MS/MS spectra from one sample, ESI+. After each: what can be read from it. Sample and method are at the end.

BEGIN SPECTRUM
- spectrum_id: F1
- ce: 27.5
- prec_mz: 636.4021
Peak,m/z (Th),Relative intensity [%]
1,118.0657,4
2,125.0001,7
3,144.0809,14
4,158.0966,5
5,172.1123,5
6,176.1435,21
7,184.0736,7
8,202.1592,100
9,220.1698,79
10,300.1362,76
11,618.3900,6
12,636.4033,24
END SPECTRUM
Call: Candidate ion formulas, none certain: C35H59NO7P+ (94% of fragment height); C37H54N3O6+ (94% of fragment height). If right, neutral C35H58NO7P, [M+H]+. Under C35H59NO7P+: fragment formulas: 300.1362 C14H23NO4P+, 220.1698 C14H22NO+, 202.1592 C14H20N+, 184.0736 C5H15NO4P+, 176.1435 C12H18N+, 172.1123 C12H14N+, 158.0966 C11H12N+, 144.0809 C10H10N+, 125.0001 C2H6O4P+.

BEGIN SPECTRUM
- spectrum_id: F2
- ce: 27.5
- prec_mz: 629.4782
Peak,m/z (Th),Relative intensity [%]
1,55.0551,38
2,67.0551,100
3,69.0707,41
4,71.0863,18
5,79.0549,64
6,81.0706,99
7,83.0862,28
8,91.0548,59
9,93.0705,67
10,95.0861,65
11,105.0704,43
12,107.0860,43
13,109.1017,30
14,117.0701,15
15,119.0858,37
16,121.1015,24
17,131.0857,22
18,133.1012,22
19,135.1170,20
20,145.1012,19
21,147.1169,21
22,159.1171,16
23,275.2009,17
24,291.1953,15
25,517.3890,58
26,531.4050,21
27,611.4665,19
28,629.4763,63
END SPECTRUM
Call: Fragments with one fitting formula: 159.1171 C12H15+, 147.1169 C11H15+, 145.1012 C11H13+, 135.1170 C10H15+, 133.1012 C10H13+, 131.0857 C10H11+, 121.1015 C9H13+, 119.0858 C9H11+, 117.0701 C9H9+, 109.1017 C8H13+, 107.0860 C8H11+, 105.0704 C8H9+, 95.0861 C7H11+, 93.0705 C7H9+, 91.0548 C7H7+. Possible markers: 91.0548 (benzyl or tropylium).

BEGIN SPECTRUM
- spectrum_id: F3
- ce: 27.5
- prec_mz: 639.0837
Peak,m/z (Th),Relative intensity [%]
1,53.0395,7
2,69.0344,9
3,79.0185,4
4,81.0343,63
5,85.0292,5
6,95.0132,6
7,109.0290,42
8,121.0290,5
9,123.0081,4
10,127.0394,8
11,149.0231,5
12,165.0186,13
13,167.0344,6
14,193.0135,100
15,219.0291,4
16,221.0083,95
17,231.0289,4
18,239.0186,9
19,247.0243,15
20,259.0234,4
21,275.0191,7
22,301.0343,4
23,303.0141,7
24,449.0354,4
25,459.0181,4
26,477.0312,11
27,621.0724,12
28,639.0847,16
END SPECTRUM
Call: Losses from the precursor: C6H10O5 to 477.0312. Fragments with one fitting formula: 127.0394 C6H7O3+, 109.0290 C6H5O2+, 95.0132 C5H3O2+.

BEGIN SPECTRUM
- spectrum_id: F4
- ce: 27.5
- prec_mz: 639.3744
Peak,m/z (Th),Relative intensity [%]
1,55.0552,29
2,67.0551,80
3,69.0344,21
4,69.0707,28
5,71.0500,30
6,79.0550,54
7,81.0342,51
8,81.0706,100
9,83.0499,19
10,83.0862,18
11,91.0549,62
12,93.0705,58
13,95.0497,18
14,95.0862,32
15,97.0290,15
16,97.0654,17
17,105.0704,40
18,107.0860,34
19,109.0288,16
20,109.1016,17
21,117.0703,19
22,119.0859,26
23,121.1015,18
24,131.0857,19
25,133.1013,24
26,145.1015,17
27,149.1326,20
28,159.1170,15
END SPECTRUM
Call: Fragments with one fitting formula: 159.1170 C12H15+, 149.1326 C11H17+, 145.1015 C11H13+, 133.1013 C10H13+, 131.0857 C10H11+, 121.1015 C9H13+, 119.0859 C9H11+, 117.0703 C9H9+, 109.1016 C8H13+, 109.0288 C6H5O2+, 107.0860 C8H11+, 105.0704 C8H9+, 97.0654 C6H9O+, 97.0290 C5H5O2+, 95.0862 C7H11+, 95.0497 C6H7O+, 93.0705 C7H9+, 91.0549 C7H7+, 83.0862 C6H11+. Possible markers: 91.0549 (benzyl or tropylium).

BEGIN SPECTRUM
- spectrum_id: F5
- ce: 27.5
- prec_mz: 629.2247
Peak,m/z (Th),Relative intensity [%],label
1,410.1375,4,
2,411.1452,6,
3,412.1533,5,
4,413.1617,5,C24H21N4O3+
5,425.1640,19,C27H23NO4+•
6,426.1702,9,
7,427.1777,3,
8,428.1852,3,
9,438.1230,3,
10,439.1362,22,
11,440.1917,8,
12,441.1936,41,C26H25N4O3+
13,452.1423,4,
14,453.1541,25,
15,454.1565,5,
16,467.1722,28,C27H23N4O4+
17,468.1791,21,
18,469.1886,10,C27H25N4O4+
19,481.1448,9,
20,496.1724,11,C25H26N3O8+
21,500.2064,4,
22,513.2192,5,
23,541.2089,47,C30H29N4O6+
24,569.2034,100,C31H29N4O7+
25,570.2039,6,
26,597.1979,29,C32H29N4O8+
27,601.2296,13,C32H33N4O8+
28,629.2234,66,precursor
END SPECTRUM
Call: Ion formula probably C33H33N4O9+.

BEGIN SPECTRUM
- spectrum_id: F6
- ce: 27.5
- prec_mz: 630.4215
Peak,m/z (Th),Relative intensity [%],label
1,55.0551,47,C4H7+
2,57.0344,24,C3H5O+
3,67.0551,100,C5H7+
4,69.0707,29,C5H9+
5,71.0863,24,C5H11+
6,79.0549,76,C6H7+
7,81.0342,49,C5H5O+
8,81.0706,95,C6H9+
9,83.0498,23,C5H7O+
10,83.0863,32,C6H11+
11,91.0549,75,C7H7+
12,93.0705,79,C7H9+
13,95.0497,28,C6H7O+
14,95.0862,48,C7H11+
15,99.0810,23,C6H11O+
16,105.0704,49,C8H9+
17,107.0861,37,C8H11+
18,109.1019,30,C8H13+
19,119.0860,36,C9H11+
20,121.1016,26,C9H13+
21,125.0963,22,C8H13O+
22,131.0858,27,C10H11+
23,133.1014,24,C10H13+
24,193.1224,25,C12H17O2+
25,211.1332,30,C12H19O3+
26,301.1648,34,C15H25O6+
27,351.2530,29,C21H35O4+
28,495.2961,30,
END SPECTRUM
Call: Ion formula probably C33H60NO10+.

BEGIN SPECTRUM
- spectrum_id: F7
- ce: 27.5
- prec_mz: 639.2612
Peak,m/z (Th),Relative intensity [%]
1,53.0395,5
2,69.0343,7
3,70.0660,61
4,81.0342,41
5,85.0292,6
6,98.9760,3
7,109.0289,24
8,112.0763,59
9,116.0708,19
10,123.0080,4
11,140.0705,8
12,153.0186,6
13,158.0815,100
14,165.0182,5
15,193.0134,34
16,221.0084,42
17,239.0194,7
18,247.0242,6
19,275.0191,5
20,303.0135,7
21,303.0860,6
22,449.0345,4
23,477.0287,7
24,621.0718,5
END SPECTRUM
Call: Fragments with one fitting formula: 158.0815 C7H12NO3+, 140.0705 C7H10NO2+, 116.0708 C5H10NO2+, 112.0763 C6H10NO+, 109.0289 C6H5O2+.

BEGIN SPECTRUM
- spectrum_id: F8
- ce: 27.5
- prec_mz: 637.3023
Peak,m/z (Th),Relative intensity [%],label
1,55.0550,2,C4H7+
2,57.0708,3,C4H9+
3,67.0551,5,C5H7+
4,69.0706,2,C5H9+
5,71.0863,2,C5H11+
6,81.0705,3,C6H9+
7,95.0861,2,C7H11+
8,109.1016,3,C8H13+
9,223.1236,2,C15H15N2+
10,224.1315,2,C15H16N2+•
11,237.1392,2,C16H17N2+
12,313.2736,2,
13,433.1978,3,
14,448.2285,2,C31H30NO2+
15,459.2243,3,C23H31N4O6+
16,461.1922,3,C35H25O+
17,465.3570,2,
18,475.2100,5,C27H29N3O5+•
19,476.2204,11,
20,535.2687,2,C30H37N3O6+•
21,545.2556,5,C34H33N4O3+
22,547.2366,2,
23,562.2578,8,C34H34N4O4+•
24,563.2651,4,C34H35N4O4+
25,577.2814,5,C35H37N4O4+
26,605.2778,3,C36H37N4O5+
27,622.2780,2,C36H38N4O6+•
28,637.3024,100,precursor
END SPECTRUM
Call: C37H41N4O6+; most likely C37H40N4O6 as [M+H]+. No structure assigned.

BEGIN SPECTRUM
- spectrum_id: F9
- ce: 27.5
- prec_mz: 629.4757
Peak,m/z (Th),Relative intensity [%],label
1,55.0551,2,C4H7+
2,57.0706,2,C4H9+
3,67.0551,3,C5H7+
4,69.0705,2,C5H9+
5,79.0551,2,C6H7+
6,81.0706,4,C6H9+
7,83.0865,2,C6H11+
8,85.1018,2,C6H13+
9,89.0603,2,
10,91.0546,1,C7H7+
11,95.0862,2,C7H11+
12,119.0861,2,C9H11+
13,133.0855,2,
14,135.8560,1,
15,136.0398,2,
16,225.9818,1,
17,317.2095,4,C18H30NaO3+
18,373.2363,4,C21H34NaO4+
19,629.4753,100,precursor
END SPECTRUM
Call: C37H66NaO6+; most likely C37H66O6 as [M+Na]+. No structure assigned.

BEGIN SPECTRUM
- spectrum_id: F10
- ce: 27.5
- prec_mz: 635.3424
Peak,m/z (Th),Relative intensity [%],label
1,55.0551,27,C4H7+
2,67.0551,60,C5H7+
3,69.0343,22,C4H5O+
4,79.0550,73,C6H7+
5,81.0342,100,C5H5O+
6,81.0706,57,C6H9+
7,83.0499,25,C5H7O+
8,83.0862,19,C6H11+
9,85.0291,18,C4H5O2+
10,91.0549,75,C7H7+
11,93.0705,63,C7H9+
12,95.0497,31,C6H7O+
13,95.0861,28,C7H11+
14,97.0290,19,C5H5O2+
15,105.0704,44,C8H9+
16,107.0496,16,C7H7O+
17,107.0861,17,C8H11+
18,109.0286,16,C6H5O2+
19,117.0702,15,C9H9+
20,119.0858,37,C9H11+
21,129.0703,26,C10H9+
22,147.1170,31,C11H15+
23,171.1170,17,C13H15+
24,193.1224,32,C12H17O2+
25,207.1383,28,C13H19O2+
26,211.1330,38,C12H19O3+
27,281.1750,19,C16H25O4+
28,635.3431,83,precursor
END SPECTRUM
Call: Ion formula probably C34H51O11+.

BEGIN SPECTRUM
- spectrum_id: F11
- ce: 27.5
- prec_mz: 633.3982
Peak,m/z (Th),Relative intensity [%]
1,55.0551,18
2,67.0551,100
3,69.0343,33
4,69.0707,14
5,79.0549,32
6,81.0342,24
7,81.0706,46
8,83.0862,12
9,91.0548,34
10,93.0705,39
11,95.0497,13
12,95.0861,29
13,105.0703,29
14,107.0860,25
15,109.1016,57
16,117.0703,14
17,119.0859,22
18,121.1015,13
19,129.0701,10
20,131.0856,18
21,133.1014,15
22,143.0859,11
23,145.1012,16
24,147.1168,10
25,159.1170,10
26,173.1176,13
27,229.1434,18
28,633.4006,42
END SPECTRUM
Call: Fragments with one fitting formula: 173.1176 C9H17O3+, 159.1170 C12H15+, 147.1168 C11H15+, 145.1012 C11H13+, 143.0859 C11H11+, 133.1014 C10H13+, 131.0856 C10H11+, 129.0701 C10H9+, 121.1015 C9H13+, 119.0859 C9H11+, 117.0703 C9H9+, 109.1016 C8H13+, 107.0860 C8H11+, 105.0703 C8H9+, 95.0861 C7H11+, 95.0497 C6H7O+, 93.0705 C7H9+, 91.0548 C7H7+, 83.0862 C6H11+. Possible markers: 91.0548 (benzyl or tropylium).

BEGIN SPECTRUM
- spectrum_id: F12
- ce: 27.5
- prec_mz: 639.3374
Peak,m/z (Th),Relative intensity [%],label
1,55.0552,19,C4H7+
2,67.0551,21,C5H7+
3,69.0343,13,C4H5O+
4,79.0550,25,C6H7+
5,81.0342,100,C5H5O+
6,81.0706,29,C6H9+
7,83.0499,22,C5H7O+
8,83.0863,22,C6H11+
9,85.0291,22,C4H5O2+
10,91.0549,29,C7H7+
11,93.0705,18,C7H9+
12,95.0497,25,C6H7O+
13,97.0290,14,C5H5O2+
14,105.0704,25,C8H9+
15,109.0288,18,C6H5O2+
16,111.0444,14,C6H7O2+
17,119.0859,19,C9H11+
18,129.0703,13,C10H9+
19,147.1170,19,C11H15+
20,157.1015,15,C12H13+
21,175.1118,14,C12H15O+
22,193.1227,44,C12H17O2+
23,211.1330,65,C12H19O3+
24,267.1595,18,C15H23O4+
25,285.1699,13,C15H25O5+
26,477.2857,12,C27H41O7+
27,495.2965,15,C27H43O8+
28,639.3373,38,precursor
END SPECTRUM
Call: Ion formula probably C33H51O12+.

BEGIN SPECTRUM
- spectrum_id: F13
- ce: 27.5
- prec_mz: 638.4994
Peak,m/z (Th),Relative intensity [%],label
1,55.0187,9,C3H3O+
2,55.0551,24,C4H7+
3,57.0708,32,C4H9+
4,67.0551,39,C5H7+
5,69.0344,10,C4H5O+
6,69.0708,28,C5H9+
7,71.0864,26,C5H11+
8,79.0550,23,C6H7+
9,81.0707,39,C6H9+
10,83.0864,15,C6H11+
11,85.1018,11,C6H13+
12,91.0550,19,C7H7+
13,93.0704,17,C7H9+
14,95.0860,24,C7H11+
15,97.1018,13,C7H13+
16,105.0704,13,C8H9+
17,107.0862,11,C8H11+
18,109.1016,26,C8H13+
19,119.0860,11,C9H11+
20,121.1015,9,C9H13+
21,133.1015,10,C10H13+
22,223.1336,21,C13H19O3+
23,273.1852,11,C18H25O2+
24,291.1956,100,C18H27O3+
25,313.2742,68,C19H37O3+
26,365.2331,32,C21H33O5+
27,468.3748,15,
28,603.4617,48,C37H63O6+
END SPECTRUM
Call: Ion formula probably C37H68NO7+.

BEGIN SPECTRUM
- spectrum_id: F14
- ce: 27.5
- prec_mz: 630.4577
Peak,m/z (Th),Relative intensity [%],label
1,55.0551,22,C4H7+
2,67.0551,74,C5H7+
3,69.0707,17,C5H9+
4,71.0500,33,C4H7O+
5,79.0549,45,C6H7+
6,81.0706,100,C6H9+
7,83.0498,13,C5H7O+
8,83.0863,14,C6H11+
9,91.0549,50,C7H7+
10,93.0705,53,C7H9+
11,95.0498,12,C6H7O+
12,95.0861,26,C7H11+
13,97.0653,12,C6H9O+
14,105.0702,25,C8H9+
15,107.0861,27,C8H11+
16,109.1017,16,C8H13+
17,121.1016,15,C9H13+
18,123.1172,12,C9H15+
19,131.0859,13,C10H11+
20,133.1014,26,C10H13+
21,149.1329,12,C11H17+
22,151.1121,15,C10H15O+
23,301.2006,18,C16H29O5+
24,437.2896,17,
25,451.3058,21,
26,463.3034,12,
27,495.3325,72,
28,519.3698,23,C31H51O6+
END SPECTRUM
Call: Ion formula probably C34H64NO9+.

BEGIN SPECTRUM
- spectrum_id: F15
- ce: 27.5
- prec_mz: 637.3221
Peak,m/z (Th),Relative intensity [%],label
1,55.0187,14,C3H3O+
2,55.0551,26,C4H7+
3,67.0551,33,C5H7+
4,69.0343,20,C4H5O+
5,71.0500,15,C4H7O+
6,79.0549,40,C6H7+
7,81.0342,100,C5H5O+
8,81.0706,34,C6H9+
9,83.0498,27,C5H7O+
10,83.0862,22,C6H11+
11,85.0290,18,C4H5O2+
12,91.0548,40,C7H7+
13,93.0705,33,C7H9+
14,95.0497,25,C6H7O+
15,95.0860,13,C7H11+
16,97.0290,20,C5H5O2+
17,105.0704,24,C8H9+
18,107.0496,15,C7H7O+
19,107.0859,19,C8H11+
20,109.0288,22,C6H5O2+
21,111.0444,15,C6H7O2+
22,119.0858,19,C9H11+
23,121.1014,14,C9H13+
24,145.1011,14,C11H13+
25,163.1118,21,C11H15O+
26,193.1225,27,C12H17O2+
27,211.1329,36,C12H19O3+
28,637.3212,50,precursor
END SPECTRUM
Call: Ion formula probably C33H49O12+.

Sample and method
Species named by the depositors: Toxicodendron succedaneum
MS platform: Q Exactive
Project: Reference metabolome of Toxicodendron succedaneum, several tissues, redundant spectra removed
